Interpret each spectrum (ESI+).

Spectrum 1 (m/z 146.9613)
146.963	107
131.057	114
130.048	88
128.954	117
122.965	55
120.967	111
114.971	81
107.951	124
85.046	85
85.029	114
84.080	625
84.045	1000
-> Unknown. It comes off at 0.2 min.

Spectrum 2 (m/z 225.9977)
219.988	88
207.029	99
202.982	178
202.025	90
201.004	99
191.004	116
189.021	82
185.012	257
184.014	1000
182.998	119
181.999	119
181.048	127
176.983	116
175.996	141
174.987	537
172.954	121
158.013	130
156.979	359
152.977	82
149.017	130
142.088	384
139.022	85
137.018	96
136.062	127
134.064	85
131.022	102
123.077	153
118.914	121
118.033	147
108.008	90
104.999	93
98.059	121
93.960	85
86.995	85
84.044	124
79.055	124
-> Unassigned. It comes off at 0.4 min.

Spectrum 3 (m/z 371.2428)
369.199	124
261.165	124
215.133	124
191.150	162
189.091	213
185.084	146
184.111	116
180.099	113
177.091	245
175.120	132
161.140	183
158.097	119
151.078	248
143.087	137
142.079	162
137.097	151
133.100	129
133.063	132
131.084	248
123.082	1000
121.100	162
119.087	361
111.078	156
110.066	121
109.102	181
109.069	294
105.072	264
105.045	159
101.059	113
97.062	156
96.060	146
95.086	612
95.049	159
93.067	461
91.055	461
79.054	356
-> Fragments: 131.084 C10H11+, 123.082 C8H11O+, 119.087 C9H11+, 95.086 C7H11+, 91.055 C7H7+, 79.054 C6H7+. Ion formula probably C20H35O6+. It comes off at 2.6 min.

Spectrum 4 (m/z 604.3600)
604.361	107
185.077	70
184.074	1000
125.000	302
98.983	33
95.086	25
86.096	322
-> Ion formula probably C30H55NO9P+. It comes off at 2.9 min.

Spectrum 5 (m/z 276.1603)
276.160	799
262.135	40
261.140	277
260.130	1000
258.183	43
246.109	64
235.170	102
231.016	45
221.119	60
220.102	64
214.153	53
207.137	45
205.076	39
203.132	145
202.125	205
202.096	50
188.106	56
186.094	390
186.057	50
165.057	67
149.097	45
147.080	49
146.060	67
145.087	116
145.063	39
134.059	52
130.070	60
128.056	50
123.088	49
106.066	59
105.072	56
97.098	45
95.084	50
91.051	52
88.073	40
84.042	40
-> Ion C16H22NO3+, likely [M+H]+ of C16H21NO3; structure open. A better scan would help confirm this. It comes off at 3.0 min.

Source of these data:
Sample origin: Mus musculus
Instrument: maXis
Preparation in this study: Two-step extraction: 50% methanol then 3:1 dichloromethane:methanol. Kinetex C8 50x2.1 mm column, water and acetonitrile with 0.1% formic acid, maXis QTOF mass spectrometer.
Health: uninfected control
Material: heart tissue
Title: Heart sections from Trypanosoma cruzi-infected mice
